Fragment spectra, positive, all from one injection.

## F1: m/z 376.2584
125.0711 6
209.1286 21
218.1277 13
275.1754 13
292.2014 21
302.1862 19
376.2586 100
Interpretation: Tentatively CC(C)(C)C(=O)Nc1cc(NC(=O)C(C)(C)C)cc(NC(=O)C(C)(C)C)c1 (C21H33N3O3, [M+H]+). Retention time: 571 s.
Ranked candidates for C21H33N3O3 [M+H]+: CC(C)(C)C(=O)Nc1cc(NC(=O)C(C)(C)C)cc(NC(=O)C(C)(C)C)c1, p=68%; something else, p=32%

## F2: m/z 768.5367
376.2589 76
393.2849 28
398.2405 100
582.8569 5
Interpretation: Best ion formula, uncertain: C42H70N7O6+. Another ion of the same compound would help confirm this. Retention time: 624 s.

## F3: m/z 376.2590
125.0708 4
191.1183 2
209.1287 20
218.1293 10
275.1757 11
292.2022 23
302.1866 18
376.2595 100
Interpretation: Tentatively CC(C)(C)C(=O)Nc1cc(NC(=O)C(C)(C)C)cc(NC(=O)C(C)(C)C)c1 (C21H33N3O3, [M+H]+). Class: Benzene and substituted derivatives. Retention time: 629 s.
Ranked candidates for C21H33N3O3 [M+H]+: CC(C)(C)C(=O)Nc1cc(NC(=O)C(C)(C)C)cc(NC(=O)C(C)(C)C)c1, p=69%; something else, p=31%

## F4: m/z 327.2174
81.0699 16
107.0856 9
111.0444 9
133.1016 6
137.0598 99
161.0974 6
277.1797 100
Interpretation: Best ion formula, uncertain: C18H31O5+. Retention time: 698 s.
Ranked candidates for C18H30O5 [M+H]+: 11-(2-methoxy-3,4-dimethyl-5-oxofuran-2-yl)undecanoic acid, COC1(CCCCCCCCCCC(=O)O)OC(=O)C(C)=C1C, p=23%; COC(=O)CCCCCCCCCCC1(O)OC(=O)C(C)=C1C, p=6%; something else, p=71%

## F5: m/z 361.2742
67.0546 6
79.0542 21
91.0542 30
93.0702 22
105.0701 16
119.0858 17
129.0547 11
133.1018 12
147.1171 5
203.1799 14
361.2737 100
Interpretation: Ion formula C23H37O3+; adduct and structure open. Retention time: 731 s.

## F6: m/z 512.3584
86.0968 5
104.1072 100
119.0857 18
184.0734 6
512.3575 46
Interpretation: [M+H]+ of C28H49NO7; probably LDGCC 18:3, CCC=CCC=CCC=CCCCCCCCC(=O)OCC(O)COC(OCC[N+](C)(C)C)C(=O)[O-] or a near isomer. Retention time: 753 s.
Ranked candidates for C28H49NO7 [M+H]+: LDGCC 18:3, CCC=CCC=CCC=CCCCCCCCC(=O)OCC(O)COC(OCC[N+](C)(C)C)C(=O)[O-], p=40%; something else, p=60%

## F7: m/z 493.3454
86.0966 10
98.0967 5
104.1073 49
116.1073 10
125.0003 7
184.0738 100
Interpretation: Fragments with one fitting formula: 116.1073 C6H14NO+, 104.1073 C5H14NO+, 86.0966 C5H12N+. Possible markers: 104.1073 (choline). Retention time: 777 s.

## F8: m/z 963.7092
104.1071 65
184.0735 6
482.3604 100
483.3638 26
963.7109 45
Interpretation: Best ion formula, uncertain: C48H105N2O12P2+. Class: Glycerophospholipids. Retention time: 784 s.

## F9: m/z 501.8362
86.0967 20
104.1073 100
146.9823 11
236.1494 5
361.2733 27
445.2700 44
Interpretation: Fragments with one fitting formula: 104.1073 C5H14NO+, 86.0967 C5H12N+. Possible markers: 104.1073 (choline), 86.0967 (leucine or isoleucine immonium). Retention time: 785 s.

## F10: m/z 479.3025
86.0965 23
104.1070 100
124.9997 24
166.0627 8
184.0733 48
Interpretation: Fragments with one fitting formula: 104.1070 C5H14NO+, 86.0965 C5H12N+. Possible markers: 104.1070 (choline). Retention time: 787 s.

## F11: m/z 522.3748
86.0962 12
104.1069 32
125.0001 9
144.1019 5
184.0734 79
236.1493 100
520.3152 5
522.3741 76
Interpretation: Fragments with one fitting formula: 104.1069 C5H14NO+, 86.0962 C5H12N+. Possible markers: 104.1069 (choline). Retention time: 791 s.

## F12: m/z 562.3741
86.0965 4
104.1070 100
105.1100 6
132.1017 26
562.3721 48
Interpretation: Tentatively LDGCC 22:6, CCC=CCC=CCC=CCC=CCC=CCC=CCCC(=O)OCC(O)COC(OCC[N+](C)(C)C)C(=O)[O-] or a related isomer (C32H51NO7, [M+H]+). Retention time: 798 s.
Ranked candidates for C32H51NO7 [M+H]+: LDGCC 22:6, CCC=CCC=CCC=CCC=CCC=CCC=CCCC(=O)OCC(O)COC(OCC[N+](C)(C)C)C(=O)[O-], p=66%; CCC=CCC=CCC=CCC=CCC=CCC=CCCC(=O)OC(CO)COC(OCC[N+](C)(C)C)C(=O)[O-] (in silico), p=3%; something else, p=31%

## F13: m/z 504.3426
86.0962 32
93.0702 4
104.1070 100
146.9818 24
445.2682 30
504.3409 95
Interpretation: Main product ions: 445.2682 C21H43NaO6P+, 146.9818 C2H5NaO4P+, 104.1070 C5H14NO+, 93.0702 C7H9+, 86.0962 C5H12N+. Tentatively the lipid LPC O-16:0 (C24H52NO6P, [M+Na]+). Retention time: 801 s.

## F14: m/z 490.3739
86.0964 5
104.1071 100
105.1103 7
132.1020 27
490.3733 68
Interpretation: Fragment formulas: 132.1020 C6H14NO2+, 104.1071 C5H14NO+, 86.0964 C5H12N+. [M+H]+ of C26H51NO7; probably LDGCC 16:0, CCCCCCCCCCCCCCCC(=O)OCC(O)COC(OCC[N+](C)(C)C)C(=O)[O-] or a near isomer. Retention time: 838 s.
Ranked candidates for C26H51NO7 [M+H]+: LDGCC 16:0, CCCCCCCCCCCCCCCC(=O)OCC(O)COC(OCC[N+](C)(C)C)C(=O)[O-], p=84%; something else, p=16%

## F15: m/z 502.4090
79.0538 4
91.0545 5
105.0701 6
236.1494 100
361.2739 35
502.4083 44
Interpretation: Ranked ion formulas (unconfirmed): C28H56NO6+ (74% of fragment height). Fragments with one fitting formula: 105.0701 C8H9+, 91.0545 C7H7+. Retention time: 901 s.

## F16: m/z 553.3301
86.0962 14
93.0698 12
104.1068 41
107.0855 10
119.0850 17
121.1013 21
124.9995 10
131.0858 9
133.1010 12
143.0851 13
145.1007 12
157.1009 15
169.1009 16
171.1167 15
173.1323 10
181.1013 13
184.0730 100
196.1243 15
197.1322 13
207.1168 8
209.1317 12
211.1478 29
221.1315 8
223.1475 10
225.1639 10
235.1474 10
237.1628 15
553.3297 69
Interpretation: Fragments with one fitting formula: 169.1009 C13H13+, 157.1009 C12H13+, 121.1013 C9H13+, 119.0850 C9H11+, 104.1068 C5H14NO+. Possible markers: 104.1068 (choline). Retention time: 930 s.

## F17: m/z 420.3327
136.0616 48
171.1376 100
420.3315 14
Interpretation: Best ion formula, uncertain: C23H42N5O2+. Another ion of the same compound would help confirm this. Retention time: 943 s.

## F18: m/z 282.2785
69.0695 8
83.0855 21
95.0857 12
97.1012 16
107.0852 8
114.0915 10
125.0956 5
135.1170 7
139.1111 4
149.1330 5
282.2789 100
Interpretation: Tentatively the lipid FA 18:1 amide (C18H35NO, [M+H]+). Retention time: 947 s.

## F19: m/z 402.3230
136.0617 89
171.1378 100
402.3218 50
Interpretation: C23H40N5O+; most likely C23H39N5O as [M+H]+. No structure assigned. Retention time: 950 s.

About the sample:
Organism or sample type: Orbicella faveolata
Instrument: impact II
Preparation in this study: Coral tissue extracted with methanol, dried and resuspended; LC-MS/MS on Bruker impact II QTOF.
Time: Fall
Health: healthy (SCTLD absent)
Material: coral tissue extract
Treatment: epoxy
Setting: ECA
Data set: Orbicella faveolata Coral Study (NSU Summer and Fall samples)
